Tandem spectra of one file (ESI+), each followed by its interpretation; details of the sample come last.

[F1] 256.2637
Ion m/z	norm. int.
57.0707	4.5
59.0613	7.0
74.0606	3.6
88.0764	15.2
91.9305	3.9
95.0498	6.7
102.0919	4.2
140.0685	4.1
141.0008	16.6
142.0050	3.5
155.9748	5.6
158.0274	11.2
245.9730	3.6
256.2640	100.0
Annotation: C16H34NO+; most likely C16H33NO as [M+H]+. No structure assigned. RT = 302 s

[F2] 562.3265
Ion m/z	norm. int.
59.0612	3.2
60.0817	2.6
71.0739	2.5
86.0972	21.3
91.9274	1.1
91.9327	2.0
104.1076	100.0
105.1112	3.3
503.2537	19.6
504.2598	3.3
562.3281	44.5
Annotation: A weak lead: LPC 18:0, C26H54NO7P, [M+K]+. RT = 302 s.
Peak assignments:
- 562.3281 C26H54KNO7P+ precursor
- 503.2537 C23H45KO7P+ (C3H9N lost)
- 104.1076 C5H14NO+
- 86.0972 C5H12N+

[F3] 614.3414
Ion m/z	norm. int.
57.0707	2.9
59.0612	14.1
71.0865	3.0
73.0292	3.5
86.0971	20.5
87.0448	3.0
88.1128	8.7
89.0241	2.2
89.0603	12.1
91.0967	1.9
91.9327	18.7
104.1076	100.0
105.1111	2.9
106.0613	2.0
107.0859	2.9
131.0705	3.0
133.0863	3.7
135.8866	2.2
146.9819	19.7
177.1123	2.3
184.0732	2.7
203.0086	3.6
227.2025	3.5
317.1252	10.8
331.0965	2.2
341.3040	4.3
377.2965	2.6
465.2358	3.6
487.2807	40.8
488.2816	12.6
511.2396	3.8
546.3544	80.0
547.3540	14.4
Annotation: Small ions: 104.1076 C5H14NO+, 89.0603 C4H9O2+, 88.1128 C5H14N+, 86.0971 C5H12N+, 59.0612 C2H7N2+. Often a marker: 104.1076 (choline); isomers are possible. RT = 303 s

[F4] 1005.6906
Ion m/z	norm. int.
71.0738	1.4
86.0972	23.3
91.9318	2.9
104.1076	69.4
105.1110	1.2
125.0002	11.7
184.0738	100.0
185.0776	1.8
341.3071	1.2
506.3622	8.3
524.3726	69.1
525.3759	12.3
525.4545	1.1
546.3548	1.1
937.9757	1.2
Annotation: Small ions: 104.1076 C5H14NO+, 86.0972 C5H12N+. Often a marker: 104.1076 (choline); isomers are possible. RT = 303 s

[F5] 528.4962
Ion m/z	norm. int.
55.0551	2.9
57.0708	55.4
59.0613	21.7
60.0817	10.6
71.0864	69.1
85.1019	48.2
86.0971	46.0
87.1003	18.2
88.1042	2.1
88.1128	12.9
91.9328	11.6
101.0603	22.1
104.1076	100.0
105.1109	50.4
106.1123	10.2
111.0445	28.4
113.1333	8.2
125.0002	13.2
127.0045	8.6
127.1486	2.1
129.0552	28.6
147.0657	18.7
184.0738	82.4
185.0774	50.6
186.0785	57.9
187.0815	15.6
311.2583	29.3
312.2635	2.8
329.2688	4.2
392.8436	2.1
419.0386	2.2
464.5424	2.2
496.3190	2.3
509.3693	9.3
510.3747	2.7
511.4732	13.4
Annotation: Mass differences fit NH3 to 511.4732. Small ions: 127.0045 C5H3O4+, 113.1333 C8H17+, 104.1076 C5H14NO+, 88.1128 C5H14N+, 86.0971 C5H12N+, 85.1019 C6H13+, 71.0864 C5H11+, 60.0817 C3H10N+, 59.0613 C2H7N2+, 57.0708 C4H9+. Often a marker: 104.1076 (choline); isomers are possible. RT = 303 s

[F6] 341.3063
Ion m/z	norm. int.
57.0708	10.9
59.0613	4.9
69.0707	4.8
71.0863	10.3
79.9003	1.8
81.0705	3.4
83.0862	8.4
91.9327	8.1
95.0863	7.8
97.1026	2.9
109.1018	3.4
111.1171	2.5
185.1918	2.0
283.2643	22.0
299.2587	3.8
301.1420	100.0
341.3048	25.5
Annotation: The ion is C21H41O3+. Some main peaks are unassigned, so the spectrum may be mixed. RT = 305 s

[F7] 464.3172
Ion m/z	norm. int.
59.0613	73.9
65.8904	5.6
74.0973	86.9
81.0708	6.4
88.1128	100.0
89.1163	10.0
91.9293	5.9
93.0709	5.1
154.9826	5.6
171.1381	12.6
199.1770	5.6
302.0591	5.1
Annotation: Small ions: 93.0709 C7H9+, 88.1128 C5H14N+, 81.0708 C6H9+, 74.0973 C4H12N+, 59.0613 C2H7N2+. RT = 305 s

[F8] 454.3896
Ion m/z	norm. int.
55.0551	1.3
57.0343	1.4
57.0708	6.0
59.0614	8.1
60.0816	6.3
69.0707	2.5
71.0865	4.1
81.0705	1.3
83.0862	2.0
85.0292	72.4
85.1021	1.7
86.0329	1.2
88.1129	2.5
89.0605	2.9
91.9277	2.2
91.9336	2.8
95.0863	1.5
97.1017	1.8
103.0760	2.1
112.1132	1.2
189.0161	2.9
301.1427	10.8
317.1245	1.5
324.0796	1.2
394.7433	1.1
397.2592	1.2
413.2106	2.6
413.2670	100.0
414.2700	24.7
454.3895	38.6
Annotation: Ion formula probably C27H52NO4+. Some main peaks are unassigned, so the spectrum may be mixed. RT = 307 s

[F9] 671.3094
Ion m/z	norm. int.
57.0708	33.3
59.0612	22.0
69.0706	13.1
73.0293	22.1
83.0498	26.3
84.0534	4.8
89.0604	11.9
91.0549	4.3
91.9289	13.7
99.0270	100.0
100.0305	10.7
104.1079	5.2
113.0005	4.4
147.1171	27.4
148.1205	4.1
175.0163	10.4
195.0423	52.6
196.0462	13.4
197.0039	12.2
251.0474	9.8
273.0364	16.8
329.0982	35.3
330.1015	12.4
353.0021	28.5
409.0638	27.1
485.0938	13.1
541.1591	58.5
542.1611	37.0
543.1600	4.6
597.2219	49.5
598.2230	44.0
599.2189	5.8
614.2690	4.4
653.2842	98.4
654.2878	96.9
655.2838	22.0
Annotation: Mass differences fit NH3 to 654.2878. Small ions: 104.1079 C5H14NO+, 89.0604 C4H9O2+, 73.0293 C3H5O2+, 69.0706 C5H9+, 59.0612 C2H7N2+, 57.0708 C4H9+. RT = 308 s

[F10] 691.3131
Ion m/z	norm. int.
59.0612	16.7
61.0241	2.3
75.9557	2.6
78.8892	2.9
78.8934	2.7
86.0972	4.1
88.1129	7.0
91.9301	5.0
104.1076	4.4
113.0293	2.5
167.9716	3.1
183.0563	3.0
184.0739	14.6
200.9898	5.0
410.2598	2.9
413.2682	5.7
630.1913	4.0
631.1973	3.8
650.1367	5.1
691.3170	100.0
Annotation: Small ions: 104.1076 C5H14NO+, 88.1129 C5H14N+, 86.0972 C5H12N+, 59.0612 C2H7N2+. Often a marker: 104.1076 (choline); isomers are possible. RT = 309 s

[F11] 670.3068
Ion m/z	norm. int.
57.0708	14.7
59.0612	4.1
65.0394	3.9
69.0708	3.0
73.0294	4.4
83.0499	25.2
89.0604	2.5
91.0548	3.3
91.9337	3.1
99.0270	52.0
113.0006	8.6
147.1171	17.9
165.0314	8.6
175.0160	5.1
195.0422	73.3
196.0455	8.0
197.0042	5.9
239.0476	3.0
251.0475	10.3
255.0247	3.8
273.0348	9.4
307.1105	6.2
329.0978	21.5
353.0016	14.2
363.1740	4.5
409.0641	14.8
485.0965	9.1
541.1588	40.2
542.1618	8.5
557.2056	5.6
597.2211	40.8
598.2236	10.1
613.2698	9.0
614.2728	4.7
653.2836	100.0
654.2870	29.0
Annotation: Mass differences fit NH3 to 653.2836. Small ions: 57.0708 C4H9+. RT = 309 s

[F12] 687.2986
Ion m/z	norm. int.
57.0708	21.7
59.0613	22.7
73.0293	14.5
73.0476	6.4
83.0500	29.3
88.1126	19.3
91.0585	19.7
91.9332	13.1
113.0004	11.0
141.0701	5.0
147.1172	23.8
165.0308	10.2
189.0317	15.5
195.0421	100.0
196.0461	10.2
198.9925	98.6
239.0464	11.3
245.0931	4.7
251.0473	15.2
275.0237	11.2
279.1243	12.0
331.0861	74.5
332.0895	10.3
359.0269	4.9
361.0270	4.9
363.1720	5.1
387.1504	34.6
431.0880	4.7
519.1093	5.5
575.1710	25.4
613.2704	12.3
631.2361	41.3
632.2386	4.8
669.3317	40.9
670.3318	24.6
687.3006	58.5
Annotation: Mass differences fit C4H8 to 631.2361. Small ions: 147.1172 C11H15+, 88.1126 C5H14N+, 73.0293 C3H5O2+, 59.0613 C2H7N2+, 57.0708 C4H9+. RT = 310 s

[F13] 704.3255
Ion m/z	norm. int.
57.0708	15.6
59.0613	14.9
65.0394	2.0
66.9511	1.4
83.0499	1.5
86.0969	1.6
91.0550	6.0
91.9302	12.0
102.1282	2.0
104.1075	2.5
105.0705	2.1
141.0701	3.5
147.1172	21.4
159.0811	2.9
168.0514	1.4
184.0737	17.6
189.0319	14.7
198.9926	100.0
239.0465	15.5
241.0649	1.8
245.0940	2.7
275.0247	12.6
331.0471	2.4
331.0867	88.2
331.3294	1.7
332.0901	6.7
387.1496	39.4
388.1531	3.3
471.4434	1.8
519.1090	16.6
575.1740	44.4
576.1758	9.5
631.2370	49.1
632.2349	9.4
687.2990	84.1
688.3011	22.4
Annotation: Mass differences fit NH3 to 687.2990. Candidate ion formulas, none certain: C38H44F2N5O6+ 0.84. Assuming C38H44F2N5O6+: peaks explained: 687.2990 C38H41F2N4O6+, 632.2349 C33H32F2N5O6+, 631.2370 C34H33F2N4O6+, 575.1740 C30H25F2N4O6+, 147.1172 C11H15+, 59.0613 C2H7N2+, 57.0708 C4H9+. RT = 310 s

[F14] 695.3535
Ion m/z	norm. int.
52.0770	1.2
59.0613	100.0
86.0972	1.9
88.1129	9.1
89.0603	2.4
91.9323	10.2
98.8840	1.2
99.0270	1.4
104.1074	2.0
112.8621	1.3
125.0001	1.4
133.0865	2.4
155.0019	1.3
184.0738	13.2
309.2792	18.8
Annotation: Small ions: 88.1129 C5H14N+, 59.0613 C2H7N2+. RT = 310 s

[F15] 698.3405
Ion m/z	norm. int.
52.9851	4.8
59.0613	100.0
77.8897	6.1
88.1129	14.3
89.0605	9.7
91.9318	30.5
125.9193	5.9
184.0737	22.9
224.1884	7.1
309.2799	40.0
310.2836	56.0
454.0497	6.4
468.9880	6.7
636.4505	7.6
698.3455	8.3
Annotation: Small ions: 89.0605 C4H9O2+, 88.1129 C5H14N+, 59.0613 C2H7N2+. RT = 310 s

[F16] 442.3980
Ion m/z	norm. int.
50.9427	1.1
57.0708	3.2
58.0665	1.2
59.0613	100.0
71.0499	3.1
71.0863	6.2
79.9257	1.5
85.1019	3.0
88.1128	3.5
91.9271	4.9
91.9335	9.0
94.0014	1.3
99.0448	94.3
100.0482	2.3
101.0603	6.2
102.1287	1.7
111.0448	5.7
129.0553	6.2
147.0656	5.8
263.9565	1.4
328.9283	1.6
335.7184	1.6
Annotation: Ion formula probably C27H53O4+. The selected precursor is its M+1 isotope peak. RT = 310 s

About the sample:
Species: Homo sapiens
Mass spectrometer: Q-Exactive
Preparation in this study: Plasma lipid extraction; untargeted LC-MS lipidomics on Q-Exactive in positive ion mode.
Method: positive mode LC-MS, Q-Exactive
Material: plasma
Clinical group: normal control
Project: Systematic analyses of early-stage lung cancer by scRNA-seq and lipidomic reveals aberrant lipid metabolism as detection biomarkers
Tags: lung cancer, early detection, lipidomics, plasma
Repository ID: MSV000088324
